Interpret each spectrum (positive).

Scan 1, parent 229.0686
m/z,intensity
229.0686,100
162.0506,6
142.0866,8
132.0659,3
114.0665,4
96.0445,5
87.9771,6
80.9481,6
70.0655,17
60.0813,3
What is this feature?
By mass alone: 114.0665 C4H8N3O+, 96.0445 C5H6NO+, 70.0655 C4H8N+. Commonly read as 70.0655 (proline immonium), though other structures fit. Formula: undetermined. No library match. It comes off at 0.3 min.

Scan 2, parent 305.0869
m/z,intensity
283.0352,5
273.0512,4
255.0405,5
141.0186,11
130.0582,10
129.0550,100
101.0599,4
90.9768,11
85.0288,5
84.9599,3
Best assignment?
Mass differences fit C6H8O6 to 129.0550. By mass alone: 141.0186 C6H5O4+, 129.0550 C6H9O3+. Formula candidates: C12H17O9+ (score 0.47, explains 43%). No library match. It comes off at 0.7 min.

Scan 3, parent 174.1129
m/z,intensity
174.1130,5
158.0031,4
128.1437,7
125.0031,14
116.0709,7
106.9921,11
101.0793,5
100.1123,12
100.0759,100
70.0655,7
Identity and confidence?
Mass differences fit C2H2O3 to 100.1123. Fragment formulas: 116.0709 C5H10NO2+, 100.1123 C6H14N+, 100.0759 C5H10NO+, 70.0655 C4H8N+. C8H16NO3+; most likely C8H15NO3 as [M+H]+. No structure assigned. (p = 0.73). It comes off at 1.0 min.

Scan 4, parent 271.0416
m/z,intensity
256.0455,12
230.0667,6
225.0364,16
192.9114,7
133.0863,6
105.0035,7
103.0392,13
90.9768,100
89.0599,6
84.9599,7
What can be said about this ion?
Mass differences fit CH2O2 to 225.0364, C6H12O6 to 90.9768. By mass alone: 103.0392 C4H7O3+, 89.0599 C4H9O2+. Formula: undetermined. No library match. It comes off at 1.1 min.

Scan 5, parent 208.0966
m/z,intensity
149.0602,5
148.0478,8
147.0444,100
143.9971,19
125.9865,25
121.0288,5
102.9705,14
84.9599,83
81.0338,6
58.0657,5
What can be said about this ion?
Tentative composition C11H14NO3+. Much of the strong signal is not assigned to this ion. It comes off at 2.1 min.

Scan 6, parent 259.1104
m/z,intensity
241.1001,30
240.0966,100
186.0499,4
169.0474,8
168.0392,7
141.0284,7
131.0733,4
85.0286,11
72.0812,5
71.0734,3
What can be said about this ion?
By mass alone: 85.0286 C4H5O2+, 72.0812 C4H10N+. Formula: undetermined. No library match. It comes off at 2.7 min.

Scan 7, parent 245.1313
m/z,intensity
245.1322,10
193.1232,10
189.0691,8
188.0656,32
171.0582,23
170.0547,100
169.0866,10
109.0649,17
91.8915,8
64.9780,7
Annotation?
By mass alone: 109.0649 C7H9O+. Formula: undetermined. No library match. It comes off at 3.0 min.

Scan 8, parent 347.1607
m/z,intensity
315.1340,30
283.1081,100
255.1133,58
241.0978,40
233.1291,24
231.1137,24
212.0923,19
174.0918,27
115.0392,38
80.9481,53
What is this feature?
Mass differences fit CH4O to 315.1340. C18H23N2O5+; most likely C18H22N2O5 as [M+H]+. No structure assigned. (p = 0.88). It comes off at 3.7 min.

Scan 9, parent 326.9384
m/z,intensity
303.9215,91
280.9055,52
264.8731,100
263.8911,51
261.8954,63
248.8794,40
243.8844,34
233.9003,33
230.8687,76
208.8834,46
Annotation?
Likely inorganic or metal-containing ion. (p = 0.80). It comes off at 8.3 min.

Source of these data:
Source: Homo sapiens
Instrument: Q Exactive
Study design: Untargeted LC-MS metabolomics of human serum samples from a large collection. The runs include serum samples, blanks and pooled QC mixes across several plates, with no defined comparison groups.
Run details: material: serum
Study: U19 T1000 Serum Untargeted Metabolomics
